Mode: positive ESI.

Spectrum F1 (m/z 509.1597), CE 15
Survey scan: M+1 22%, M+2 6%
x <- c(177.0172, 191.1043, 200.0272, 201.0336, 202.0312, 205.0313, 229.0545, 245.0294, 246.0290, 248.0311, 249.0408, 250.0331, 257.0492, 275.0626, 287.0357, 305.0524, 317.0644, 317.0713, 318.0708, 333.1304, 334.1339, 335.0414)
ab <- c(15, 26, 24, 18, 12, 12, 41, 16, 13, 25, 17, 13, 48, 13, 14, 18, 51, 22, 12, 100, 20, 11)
ann <- c(NA, "C10H16NaO2+", NA, NA, NA, "C5H10NaO7+", "C6H13O9+", "C9H9O8+", NA, NA, "C12H9O6+", NA, "C7H13O10+", "C7H15O11+", "C9H12NaO9+", "C11H13O10+", "C14H14NaO7+ (loss of C8H16O5)", "C9H17O12+ (loss of C13H13Na)", NA, "C16H22NaO6+ (loss of C6H8O6)", NA, NA)
-> Best ion formula, uncertain: C22H30NaO12+. This scan alone may not settle the call. Retention time: 4.2 min.

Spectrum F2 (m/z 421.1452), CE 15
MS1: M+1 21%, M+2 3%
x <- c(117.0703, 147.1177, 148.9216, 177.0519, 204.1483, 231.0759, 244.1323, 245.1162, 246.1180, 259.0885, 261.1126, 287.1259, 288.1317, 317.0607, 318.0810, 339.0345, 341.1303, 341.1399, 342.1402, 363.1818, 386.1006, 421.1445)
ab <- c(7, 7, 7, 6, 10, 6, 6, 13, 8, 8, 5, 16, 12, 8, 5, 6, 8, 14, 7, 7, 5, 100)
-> Fragments with one fitting formula: 147.1177 C11H15+, 117.0703 C9H9+. No confident formula. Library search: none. Retention time: 4.2 min.

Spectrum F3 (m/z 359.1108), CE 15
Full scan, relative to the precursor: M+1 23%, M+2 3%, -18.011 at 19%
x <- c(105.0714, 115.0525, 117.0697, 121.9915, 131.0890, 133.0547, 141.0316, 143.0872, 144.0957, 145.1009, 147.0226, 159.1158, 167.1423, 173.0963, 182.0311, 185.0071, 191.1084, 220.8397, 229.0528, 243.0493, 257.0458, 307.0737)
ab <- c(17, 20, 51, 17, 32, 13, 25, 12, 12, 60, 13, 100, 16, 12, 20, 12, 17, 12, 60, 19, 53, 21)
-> Fragments with one fitting formula: 117.0697 C9H9+. No confident formula. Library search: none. Retention time: 4.2 min.

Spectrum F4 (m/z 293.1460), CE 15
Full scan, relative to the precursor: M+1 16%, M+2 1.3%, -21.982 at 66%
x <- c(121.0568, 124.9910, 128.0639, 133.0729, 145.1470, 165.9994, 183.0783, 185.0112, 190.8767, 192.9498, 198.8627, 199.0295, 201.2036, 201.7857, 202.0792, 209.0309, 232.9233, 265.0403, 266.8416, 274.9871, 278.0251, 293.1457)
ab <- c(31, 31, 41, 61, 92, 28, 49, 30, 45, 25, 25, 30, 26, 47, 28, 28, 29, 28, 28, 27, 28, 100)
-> Best ion formula, uncertain: C13H22N2NaO4+. This scan alone may not settle the call. Some main peaks are unassigned, so the spectrum may be mixed. Retention time: 4.3 min.

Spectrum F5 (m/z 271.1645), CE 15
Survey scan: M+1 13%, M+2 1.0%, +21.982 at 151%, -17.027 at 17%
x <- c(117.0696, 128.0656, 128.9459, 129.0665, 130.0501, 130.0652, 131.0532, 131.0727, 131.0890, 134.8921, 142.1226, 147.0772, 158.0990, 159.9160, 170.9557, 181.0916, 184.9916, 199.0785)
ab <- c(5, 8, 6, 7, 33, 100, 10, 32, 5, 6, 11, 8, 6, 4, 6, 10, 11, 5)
ann <- c("C9H9+ (loss of C4H14N2O4)", NA, NA, "C5H9N2O2+ (loss of C8H14O2)", "C5H8NO3+ (loss of C8H15NO)", "C9H8N+ (loss of C4H15NO4)", NA, NA, NA, NA, "C8H16NO+ (loss of C5H7NO3)", "C5H11N2O3+ (loss of C8H12O)", NA, NA, NA, NA, NA, NA)
-> Ion C13H23N2O4+, likely [M+H]+ of C13H22N2O4; structure open. This scan alone may not settle the call. Retention time: 4.3 min.

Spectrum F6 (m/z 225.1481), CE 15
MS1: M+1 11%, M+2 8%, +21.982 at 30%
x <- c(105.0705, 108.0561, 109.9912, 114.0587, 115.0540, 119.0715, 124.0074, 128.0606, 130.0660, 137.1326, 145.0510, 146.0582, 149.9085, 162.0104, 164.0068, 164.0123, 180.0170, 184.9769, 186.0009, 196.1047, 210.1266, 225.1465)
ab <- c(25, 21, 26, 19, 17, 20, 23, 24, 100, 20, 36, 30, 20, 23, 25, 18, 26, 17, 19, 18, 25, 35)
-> Best ion formula, uncertain: C13H21O3+. This spectrum alone may not be enough to confirm it. Some main peaks are unassigned, so the spectrum may be mixed. Retention time: 4.3 min.

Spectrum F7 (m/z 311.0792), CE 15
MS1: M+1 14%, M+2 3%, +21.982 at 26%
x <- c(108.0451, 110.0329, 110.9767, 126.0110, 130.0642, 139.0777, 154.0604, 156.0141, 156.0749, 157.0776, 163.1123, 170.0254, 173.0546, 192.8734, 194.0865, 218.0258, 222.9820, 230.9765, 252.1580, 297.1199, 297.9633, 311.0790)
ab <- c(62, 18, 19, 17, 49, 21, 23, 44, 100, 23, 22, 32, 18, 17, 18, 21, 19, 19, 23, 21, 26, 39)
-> Best ion formula, uncertain: C12H15N4O4S+. Retention time: 4.3 min.

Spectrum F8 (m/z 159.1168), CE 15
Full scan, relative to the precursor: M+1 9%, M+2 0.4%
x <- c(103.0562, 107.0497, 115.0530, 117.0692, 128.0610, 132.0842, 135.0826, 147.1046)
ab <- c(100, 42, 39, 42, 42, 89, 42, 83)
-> Composition C12H15+; not identified further. This scan alone may not settle the call. Some main peaks are unassigned, so the spectrum may be mixed. Retention time: 4.3 min.

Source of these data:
Mass spectrometer: Waters SYNAPT G2-S
